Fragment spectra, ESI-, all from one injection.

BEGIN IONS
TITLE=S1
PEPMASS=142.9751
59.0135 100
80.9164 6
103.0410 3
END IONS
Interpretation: Best ion formula, uncertain: C2H4ClO5-. This ion alone may not settle the call. The spectrum may be mixed. Retention 10.8 min. Energy setting: 35.

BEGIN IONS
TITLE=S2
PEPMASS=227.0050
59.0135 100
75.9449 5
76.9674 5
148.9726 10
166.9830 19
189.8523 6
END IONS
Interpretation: Ranked ion formulas (unconfirmed): C8H8N2O2PS-, score 0.25. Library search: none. The spectrum may be mixed. Retention 10.8 min. Energy setting: 35.

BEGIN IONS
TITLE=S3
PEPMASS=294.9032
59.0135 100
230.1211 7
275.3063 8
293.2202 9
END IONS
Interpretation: Likely salt cluster ion: C4H6O8ClK2-. This scan alone may not settle the call. Retention 10.8 min. Energy setting: 35.

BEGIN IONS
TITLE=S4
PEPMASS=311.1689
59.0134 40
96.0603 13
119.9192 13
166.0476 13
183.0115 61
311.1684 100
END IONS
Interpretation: Best ion formula, uncertain: C17H27O3S-. This scan alone may not settle the call. Retention 10.9 min. Energy setting: 35.
Chance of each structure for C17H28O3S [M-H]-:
4-undecan-3-ylbenzenesulfonic acid, CCCCCCCCC(CC)c1ccc(S(=O)(=O)O)cc1 (4%)
4-undecylbenzenesulfonic acid, CCCCCCCCCCCc1ccc(S(=O)(=O)O)cc1 (4%)
C11-LAS, CCCCCCC(CCCC)c1ccc(S(=O)(=O)O)cc1 (3%)
not listed (89%)
Annotated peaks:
59.0134 C2H3O2-
183.0115 C8H7O3S- (loss of C9H20)
311.1684 C17H27O3S- precursor

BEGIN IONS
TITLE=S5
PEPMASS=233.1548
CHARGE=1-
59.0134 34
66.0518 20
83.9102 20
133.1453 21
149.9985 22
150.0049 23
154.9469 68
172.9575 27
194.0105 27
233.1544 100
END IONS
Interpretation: Best ion formula, uncertain: C15H21O2-. This scan alone may not settle the call. Much of the strong signal is not assigned to this ion. Retention 10.9 min. Energy setting: 35.

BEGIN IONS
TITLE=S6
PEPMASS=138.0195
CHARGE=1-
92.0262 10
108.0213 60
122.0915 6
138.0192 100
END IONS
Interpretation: Ion C6H4NO3-, likely [M-H]- of C6H5NO3; structure open. Retention 10.9 min. Energy setting: 35.

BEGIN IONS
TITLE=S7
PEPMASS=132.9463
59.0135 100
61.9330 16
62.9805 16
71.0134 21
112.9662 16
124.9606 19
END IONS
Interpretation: No formula scored well. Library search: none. Retention 10.9 min. Energy setting: 35.

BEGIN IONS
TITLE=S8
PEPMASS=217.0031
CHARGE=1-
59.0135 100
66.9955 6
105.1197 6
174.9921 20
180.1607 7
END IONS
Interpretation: Mass differences fit C2H2O to 174.9921. Ranked ion formulas (unconfirmed): C4H11O6P2-, score 0.17. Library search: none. Retention 10.9 min. Energy setting: 35.

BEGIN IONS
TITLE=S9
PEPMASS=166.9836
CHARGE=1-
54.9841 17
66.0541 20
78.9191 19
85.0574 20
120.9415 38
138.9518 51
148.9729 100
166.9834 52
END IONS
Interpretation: Likely inorganic or metal-containing ion. This scan alone may not settle the call. Retention 10.9 min. Energy setting: 35.

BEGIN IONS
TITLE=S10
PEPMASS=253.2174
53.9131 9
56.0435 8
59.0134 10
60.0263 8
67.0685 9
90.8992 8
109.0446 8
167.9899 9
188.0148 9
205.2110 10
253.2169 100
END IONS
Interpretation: Best ion formula, uncertain: C16H29O2-. Retention 10.9 min. Energy setting: 35.

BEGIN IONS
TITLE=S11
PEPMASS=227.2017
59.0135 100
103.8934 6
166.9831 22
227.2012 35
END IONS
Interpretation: Ion C14H27O2-, likely [M-H]- of C14H28O2; structure open. The spectrum may be mixed. Retention 10.9 min. Energy setting: 35.
Chance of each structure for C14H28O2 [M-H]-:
Dodecyl acetate, CCCCCCCCCCCCOC(C)=O (25%)
not listed (75%)
Annotated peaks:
59.0135 C2H3O2- (loss of C12H24)
227.2012 C14H27O2- precursor

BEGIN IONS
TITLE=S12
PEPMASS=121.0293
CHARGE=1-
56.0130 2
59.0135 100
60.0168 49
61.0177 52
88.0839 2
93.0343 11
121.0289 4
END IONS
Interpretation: Ion C7H5O2-, likely [M-H]- of C7H6O2; structure open. Retention 10.9 min. Energy setting: 35.

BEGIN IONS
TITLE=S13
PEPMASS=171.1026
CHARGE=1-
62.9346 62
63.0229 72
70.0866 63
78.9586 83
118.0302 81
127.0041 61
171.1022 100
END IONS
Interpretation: Best ion formula, uncertain: C9H15O3-. Much of the strong signal is not assigned to this ion. Retention 10.9 min. Energy setting: 35.

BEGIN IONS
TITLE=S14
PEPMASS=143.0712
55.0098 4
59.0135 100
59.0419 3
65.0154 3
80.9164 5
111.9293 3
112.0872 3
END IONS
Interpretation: Ion C7H11O3-, likely [M-H]- of C7H12O3; structure open. The spectrum may be mixed. Retention 10.9 min. Energy setting: 35.
Annotated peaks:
59.0135 C2H3O2- (loss of C5H8O)

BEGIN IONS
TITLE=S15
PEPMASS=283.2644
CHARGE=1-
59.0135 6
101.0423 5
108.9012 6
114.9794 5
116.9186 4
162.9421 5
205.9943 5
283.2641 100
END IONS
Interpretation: Best ion formula, uncertain: C18H35O2-. Retention 10.9 min. Energy setting: 35.

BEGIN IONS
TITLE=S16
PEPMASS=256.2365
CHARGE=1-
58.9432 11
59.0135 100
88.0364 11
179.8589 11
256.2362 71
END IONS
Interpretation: Ion C16H31O2-, likely [M-H]- of C16H32O2; structure open. The selected precursor is its M+1 isotope peak. Retention 10.9 min. Energy setting: 35.

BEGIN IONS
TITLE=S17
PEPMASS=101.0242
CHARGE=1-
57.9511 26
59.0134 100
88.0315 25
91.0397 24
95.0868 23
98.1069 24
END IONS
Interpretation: The ion is C4H5O3-. This scan alone may not settle the call. Much of the strong signal is not assigned to this ion. Retention 10.9 min. Energy setting: 35.

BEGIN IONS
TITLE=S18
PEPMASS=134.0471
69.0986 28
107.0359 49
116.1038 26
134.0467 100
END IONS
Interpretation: Best ion formula, uncertain: C5H4N5-. Retention 10.9 min. Energy setting: 35.

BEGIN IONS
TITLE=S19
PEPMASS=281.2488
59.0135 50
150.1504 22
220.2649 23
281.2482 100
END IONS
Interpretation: Best ion formula, uncertain: C18H33O2-. Retention 10.9 min. Energy setting: 35.
Annotated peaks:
59.0135 C2H3O2-
281.2482 C18H33O2- precursor

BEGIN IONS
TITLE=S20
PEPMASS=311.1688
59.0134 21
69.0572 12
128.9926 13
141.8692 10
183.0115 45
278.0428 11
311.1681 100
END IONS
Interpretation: Best ion formula, uncertain: C17H27O3S-. This scan alone may not settle the call. Retention 10.9 min. Energy setting: 35.
Chance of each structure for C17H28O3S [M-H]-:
4-undecan-3-ylbenzenesulfonic acid, CCCCCCCCC(CC)c1ccc(S(=O)(=O)O)cc1 (4%)
4-undecylbenzenesulfonic acid, CCCCCCCCCCCc1ccc(S(=O)(=O)O)cc1 (4%)
C11-LAS, CCCCCCC(CCCC)c1ccc(S(=O)(=O)O)cc1 (3%)
not listed (89%)
Annotated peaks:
59.0134 C2H3O2-
183.0115 C8H7O3S- (loss of C9H20)
311.1681 C17H27O3S- precursor

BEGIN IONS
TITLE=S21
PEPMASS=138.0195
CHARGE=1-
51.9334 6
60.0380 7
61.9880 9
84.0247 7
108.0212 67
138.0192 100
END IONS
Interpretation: Best ion formula, uncertain: C6H4NO3-. Retention 11.0 min. Energy setting: 35.

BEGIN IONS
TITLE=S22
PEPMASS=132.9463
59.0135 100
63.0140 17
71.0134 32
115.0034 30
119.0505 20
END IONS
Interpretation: No formula scored well. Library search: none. Retention 11.0 min. Energy setting: 35.

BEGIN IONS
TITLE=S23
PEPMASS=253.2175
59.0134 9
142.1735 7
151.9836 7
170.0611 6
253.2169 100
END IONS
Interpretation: Best ion formula, uncertain: C16H29O2-. Retention 11.0 min. Energy setting: 35.

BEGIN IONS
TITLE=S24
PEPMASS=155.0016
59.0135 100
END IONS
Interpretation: Best ion formula, uncertain: C3H7O5S-. The call may need more than this one scan. Retention 11.0 min. Energy setting: 35.
Chance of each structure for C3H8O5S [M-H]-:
LLQ, O=S(=O)(O)CC(O)CO (45%)
2,2-dihydroxypropane-1-sulfonic acid, CC(O)(O)CS(=O)(=O)O (3%)
not listed (52%)
Annotated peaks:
59.0135 C2H3O2- (loss of CH4O3S)

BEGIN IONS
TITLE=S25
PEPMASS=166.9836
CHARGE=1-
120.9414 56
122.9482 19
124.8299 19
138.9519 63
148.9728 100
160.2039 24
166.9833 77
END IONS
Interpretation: Likely inorganic or metal-containing ion. This scan alone may not settle the call. Retention 11.0 min. Energy setting: 35.

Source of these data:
Source: Vibrio cholerae
Acquired on: Thermo Fusion Orbitrap
Strain: N16961 background
Material: bacterial cells
Method: hilic neg
This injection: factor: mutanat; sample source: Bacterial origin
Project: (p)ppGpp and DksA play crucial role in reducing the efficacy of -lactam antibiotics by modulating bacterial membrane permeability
